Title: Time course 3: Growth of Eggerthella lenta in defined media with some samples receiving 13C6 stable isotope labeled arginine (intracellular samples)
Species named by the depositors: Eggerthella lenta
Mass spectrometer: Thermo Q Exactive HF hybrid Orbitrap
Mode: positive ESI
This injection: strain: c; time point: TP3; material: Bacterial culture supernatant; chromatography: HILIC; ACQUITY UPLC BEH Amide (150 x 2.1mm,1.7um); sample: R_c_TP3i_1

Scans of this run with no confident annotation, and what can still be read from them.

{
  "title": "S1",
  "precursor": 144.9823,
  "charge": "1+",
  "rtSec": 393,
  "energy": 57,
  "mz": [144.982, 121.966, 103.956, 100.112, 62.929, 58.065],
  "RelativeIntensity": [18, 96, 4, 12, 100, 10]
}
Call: Likely inorganic or metal-containing ion.

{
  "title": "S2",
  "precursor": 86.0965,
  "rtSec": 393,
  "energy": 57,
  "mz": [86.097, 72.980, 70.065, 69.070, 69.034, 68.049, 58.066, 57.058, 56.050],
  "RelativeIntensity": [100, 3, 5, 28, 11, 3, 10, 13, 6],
  "label": ["precursor", "", "C4H8N+ (loss of CH4)", "C5H9+ (loss of NH3)", "", "", "C3H8N+ (loss of C2H4)", "", "C3H6N+ (loss of C2H6)"]
}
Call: C5H12N+; most likely C5H11N as [M+H]+. No structure assigned.
Structure candidates for C5H11N [M+H]+, most likely first: pentan-2-imine, CCCC(C)=N (0.07); Piperidine, C1CCNCC1 (0.07); other (0.86)

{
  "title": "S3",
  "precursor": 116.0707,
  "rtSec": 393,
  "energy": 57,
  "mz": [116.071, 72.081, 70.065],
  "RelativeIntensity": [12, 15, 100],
  "label": ["precursor", "C4H10N+ (loss of CO2)", "C4H8N+ pyrrolinium (proline/pyrrolidine immonium)"]
}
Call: Likely Proline, O=C(O)C1CCCN1 (C5H9NO2, [M+H]+). Likely class: Carboxylic acids and derivatives.
Structure candidates for C5H9NO2 [M+H]+, most likely first: Proline, O=C(O)C1CCCN1 (0.78); other (0.22)

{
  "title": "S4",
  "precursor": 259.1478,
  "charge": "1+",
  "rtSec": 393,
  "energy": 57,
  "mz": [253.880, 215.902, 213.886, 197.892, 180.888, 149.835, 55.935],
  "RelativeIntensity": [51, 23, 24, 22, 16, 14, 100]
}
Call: Likely inorganic or metal-containing ion.

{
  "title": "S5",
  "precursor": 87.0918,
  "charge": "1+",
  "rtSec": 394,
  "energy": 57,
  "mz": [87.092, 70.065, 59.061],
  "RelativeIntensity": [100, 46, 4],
  "label": ["precursor", "C4H8N+ (loss of NH3)", "C2H7N2+ (loss of C2H4)"]
}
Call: C4H11N2+; most likely C4H10N2 as [M+H]+. No structure assigned.

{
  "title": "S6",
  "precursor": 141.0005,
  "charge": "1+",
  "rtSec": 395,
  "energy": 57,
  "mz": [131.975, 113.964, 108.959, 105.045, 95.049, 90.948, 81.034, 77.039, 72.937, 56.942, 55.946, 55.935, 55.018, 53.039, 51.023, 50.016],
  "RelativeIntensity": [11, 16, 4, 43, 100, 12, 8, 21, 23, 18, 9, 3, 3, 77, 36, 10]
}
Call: Ion formula C6H5O2S+; adduct and structure open. Much of the strong signal is not assigned to this ion.

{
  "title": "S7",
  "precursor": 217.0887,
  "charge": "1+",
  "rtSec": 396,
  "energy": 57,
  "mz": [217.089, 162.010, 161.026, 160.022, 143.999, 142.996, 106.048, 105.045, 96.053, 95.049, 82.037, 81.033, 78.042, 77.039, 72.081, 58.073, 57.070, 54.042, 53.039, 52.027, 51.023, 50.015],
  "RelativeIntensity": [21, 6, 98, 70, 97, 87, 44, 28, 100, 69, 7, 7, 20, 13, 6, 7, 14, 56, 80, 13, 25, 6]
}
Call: Likely magnesium adduct ion: MgC4H16N3O4Na+.

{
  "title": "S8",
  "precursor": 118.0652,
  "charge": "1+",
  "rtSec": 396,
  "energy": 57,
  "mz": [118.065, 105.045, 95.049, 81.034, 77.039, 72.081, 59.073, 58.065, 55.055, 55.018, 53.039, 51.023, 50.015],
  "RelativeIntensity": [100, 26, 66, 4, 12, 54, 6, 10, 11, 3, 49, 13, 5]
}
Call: Ion formula C8H8N+; adduct and structure open.
